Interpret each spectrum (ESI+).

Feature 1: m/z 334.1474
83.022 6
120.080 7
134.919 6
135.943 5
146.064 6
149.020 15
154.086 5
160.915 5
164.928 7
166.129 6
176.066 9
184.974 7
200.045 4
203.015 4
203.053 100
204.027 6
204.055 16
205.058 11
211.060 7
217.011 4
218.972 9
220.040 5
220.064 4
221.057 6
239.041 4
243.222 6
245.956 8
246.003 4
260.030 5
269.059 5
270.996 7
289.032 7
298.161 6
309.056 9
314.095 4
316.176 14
Best ion formula, uncertain: C18H24NO3S+. Estimated probability 0.66. RT = 0.5 min.
Assigned peaks: 120.080 = C8H10N+; 146.064 = C6H12NOS+; 154.086 = C8H12NO2+; 203.053 = C12H11OS+

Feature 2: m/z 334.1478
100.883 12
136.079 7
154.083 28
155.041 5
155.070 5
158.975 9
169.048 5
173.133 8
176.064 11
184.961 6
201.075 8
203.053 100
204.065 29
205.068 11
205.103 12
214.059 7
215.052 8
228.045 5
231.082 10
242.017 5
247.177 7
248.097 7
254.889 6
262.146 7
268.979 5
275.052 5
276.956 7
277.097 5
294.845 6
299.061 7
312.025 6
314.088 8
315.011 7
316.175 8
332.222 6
Best ion formula, uncertain: C18H24NO3S+. Estimated probability 0.66. RT = 0.6 min.
Assigned peaks: 136.079 = C5H14NOS+; 173.133 = C13H17+; 203.053 = C12H11OS+

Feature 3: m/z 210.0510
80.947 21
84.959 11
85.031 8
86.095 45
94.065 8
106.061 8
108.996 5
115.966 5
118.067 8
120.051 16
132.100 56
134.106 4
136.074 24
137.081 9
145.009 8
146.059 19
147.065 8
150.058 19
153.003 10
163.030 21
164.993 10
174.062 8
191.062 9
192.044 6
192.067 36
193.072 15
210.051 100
Best ion formula, uncertain: C6H10ClN5Na+. Another ion of the same compound would help confirm this. Much of the strong signal is not assigned to this ion. RT = 0.6 min

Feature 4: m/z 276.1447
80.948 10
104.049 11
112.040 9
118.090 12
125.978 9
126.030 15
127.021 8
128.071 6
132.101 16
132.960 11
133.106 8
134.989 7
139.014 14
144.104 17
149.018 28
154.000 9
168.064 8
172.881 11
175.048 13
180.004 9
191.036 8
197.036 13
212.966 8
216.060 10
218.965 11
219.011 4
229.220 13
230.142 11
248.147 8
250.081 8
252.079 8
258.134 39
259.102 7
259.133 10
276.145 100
Ion formula C12H22NO6+; adduct and structure open. A better scan would help confirm this. RT = 0.6 min

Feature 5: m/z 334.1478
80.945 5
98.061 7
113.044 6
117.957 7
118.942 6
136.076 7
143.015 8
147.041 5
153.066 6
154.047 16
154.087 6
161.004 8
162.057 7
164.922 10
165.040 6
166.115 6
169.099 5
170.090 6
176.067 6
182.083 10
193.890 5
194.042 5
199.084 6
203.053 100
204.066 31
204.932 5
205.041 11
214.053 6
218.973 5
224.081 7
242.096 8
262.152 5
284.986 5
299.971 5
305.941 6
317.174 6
Best ion formula, uncertain: C18H24NO3S+. Estimated probability 0.66. RT = 0.6 min.
Assigned peaks: 98.061 = C5H8NO+; 136.076 = C8H10NO+; 154.087 = C8H12NO2+; 203.053 = C12H11OS+; 204.066 = C11H10NO3+; 214.053 = C9H12NO3S+

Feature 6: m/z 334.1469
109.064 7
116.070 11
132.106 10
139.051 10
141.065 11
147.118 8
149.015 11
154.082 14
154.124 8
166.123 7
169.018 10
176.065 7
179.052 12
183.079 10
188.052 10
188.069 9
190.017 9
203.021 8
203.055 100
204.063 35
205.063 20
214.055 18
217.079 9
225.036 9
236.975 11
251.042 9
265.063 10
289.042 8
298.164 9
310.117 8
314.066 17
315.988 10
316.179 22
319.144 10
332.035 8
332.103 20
Best ion formula, uncertain: C18H24NO3S+. A better scan would help confirm this. Much of the strong signal is not assigned to this ion. RT = 0.6 min

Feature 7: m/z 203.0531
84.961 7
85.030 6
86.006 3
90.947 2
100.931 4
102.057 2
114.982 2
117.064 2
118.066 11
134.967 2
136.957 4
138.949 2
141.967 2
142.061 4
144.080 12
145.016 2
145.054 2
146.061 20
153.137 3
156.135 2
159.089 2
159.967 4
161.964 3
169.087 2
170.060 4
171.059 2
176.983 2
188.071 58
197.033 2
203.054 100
Best ion formula, uncertain: C12H11OS+. May be an in-source fragment. Much of the strong signal is not assigned to this ion. RT = 0.6 min

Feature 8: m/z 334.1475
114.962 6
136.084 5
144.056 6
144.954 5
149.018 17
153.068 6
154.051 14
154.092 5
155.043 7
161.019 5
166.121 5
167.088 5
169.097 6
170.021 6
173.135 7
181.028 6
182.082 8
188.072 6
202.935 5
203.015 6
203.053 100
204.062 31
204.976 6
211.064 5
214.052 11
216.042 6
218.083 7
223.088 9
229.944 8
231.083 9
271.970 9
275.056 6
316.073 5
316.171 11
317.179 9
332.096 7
Best ion formula, uncertain: C18H24NO3S+. Estimated probability 0.66. RT = 0.6 min.
Assigned peaks: 154.051 = C7H8NO3+; 182.082 = C9H12NO3+; 188.072 = C11H10NO2+; 203.053 = C12H11OS+

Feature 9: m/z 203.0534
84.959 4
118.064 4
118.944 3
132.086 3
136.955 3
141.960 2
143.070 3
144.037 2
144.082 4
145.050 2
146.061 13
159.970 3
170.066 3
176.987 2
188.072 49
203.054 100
Best ion formula, uncertain: C12H11OS+. May be an in-source fragment. RT = 0.6 min

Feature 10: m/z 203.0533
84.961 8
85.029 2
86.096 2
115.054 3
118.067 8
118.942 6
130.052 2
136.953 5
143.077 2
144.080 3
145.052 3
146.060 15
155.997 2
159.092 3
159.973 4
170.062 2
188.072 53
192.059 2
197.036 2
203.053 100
Best ion formula, uncertain: C12H11OS+. May be an in-source fragment. RT = 0.7 min

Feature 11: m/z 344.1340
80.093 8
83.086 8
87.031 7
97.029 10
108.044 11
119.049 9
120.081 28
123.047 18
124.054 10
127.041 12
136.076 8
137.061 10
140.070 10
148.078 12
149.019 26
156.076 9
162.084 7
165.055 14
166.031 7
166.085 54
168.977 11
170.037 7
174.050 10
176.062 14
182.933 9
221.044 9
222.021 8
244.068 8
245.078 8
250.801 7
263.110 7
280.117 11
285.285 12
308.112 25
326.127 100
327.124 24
Ion formula C15H22NO8+; adduct and structure open. A better scan would help confirm this. RT = 0.7 min

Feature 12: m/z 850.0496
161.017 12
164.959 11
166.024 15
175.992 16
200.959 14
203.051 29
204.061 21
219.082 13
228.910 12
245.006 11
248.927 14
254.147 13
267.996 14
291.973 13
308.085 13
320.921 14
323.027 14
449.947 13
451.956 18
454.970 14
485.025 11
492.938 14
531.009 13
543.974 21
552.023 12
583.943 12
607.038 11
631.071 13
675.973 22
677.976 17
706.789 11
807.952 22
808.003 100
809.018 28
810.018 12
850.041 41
Precursor loses C3H6 to 808.003. Low-mass fragments fit 166.024 C6H4N3O3+. Formula: undetermined. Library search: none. RT = 0.7 min

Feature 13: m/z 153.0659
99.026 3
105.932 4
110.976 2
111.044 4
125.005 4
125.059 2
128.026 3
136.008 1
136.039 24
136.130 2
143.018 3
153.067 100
[M+H]+ of C7H8N2O2; best candidate, uncertain: N1-Methyl-4-pyridone-3-carboxamide, Cn1ccc(=O)c(C(N)=O)c1. Estimated probability 0.56. RT = 0.7 min.
Possible structures for C7H8N2O2 [M+H]+ (probability): N1-Methyl-4-pyridone-3-carboxamide, Cn1ccc(=O)c(C(N)=O)c1 (0.56); 2-methyl-4-oxo-3H-pyridine-3-carboxamide, CC1=NC=CC(=O)C1C(N)=O (0.05); none of these (0.39)
Assigned peaks: 111.044 = C6H7O2+; 136.039 = C7H6NO2+; 153.067 = C7H9N2O2+ (precursor)

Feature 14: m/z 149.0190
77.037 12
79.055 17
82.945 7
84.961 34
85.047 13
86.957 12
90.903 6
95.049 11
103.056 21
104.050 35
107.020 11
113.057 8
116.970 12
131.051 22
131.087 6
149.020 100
Formula: undetermined. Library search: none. RT = 0.7 min

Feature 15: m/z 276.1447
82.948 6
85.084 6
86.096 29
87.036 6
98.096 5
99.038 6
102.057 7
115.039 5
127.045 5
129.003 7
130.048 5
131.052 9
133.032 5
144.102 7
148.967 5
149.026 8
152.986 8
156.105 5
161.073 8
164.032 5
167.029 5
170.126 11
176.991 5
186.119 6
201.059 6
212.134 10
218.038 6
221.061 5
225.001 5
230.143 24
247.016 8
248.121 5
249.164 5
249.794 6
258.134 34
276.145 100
Best ion formula, uncertain: C12H22NO6+. RT = 0.7 min

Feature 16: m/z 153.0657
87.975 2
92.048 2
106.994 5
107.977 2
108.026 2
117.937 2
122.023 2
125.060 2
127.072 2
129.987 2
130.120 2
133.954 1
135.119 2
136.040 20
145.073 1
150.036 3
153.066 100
Tentatively N1-Methyl-4-pyridone-3-carboxamide, Cn1ccc(=O)c(C(N)=O)c1 or a related isomer (C7H8N2O2, [M+H]+). Estimated probability 0.55. RT = 0.7 min.
Possible structures for C7H8N2O2 [M+H]+ (probability): N1-Methyl-4-pyridone-3-carboxamide, Cn1ccc(=O)c(C(N)=O)c1 (0.33); none of these (0.67)
Assigned peaks: 136.040 = C7H6NO2+; 153.066 = C7H9N2O2+ (precursor)

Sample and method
Species: Homo sapiens
MS platform: maXis 4G
Preparation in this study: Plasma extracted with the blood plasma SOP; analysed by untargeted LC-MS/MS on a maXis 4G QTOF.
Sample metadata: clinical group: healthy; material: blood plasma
Data set: Nobel twin study blood plasma
MassIVE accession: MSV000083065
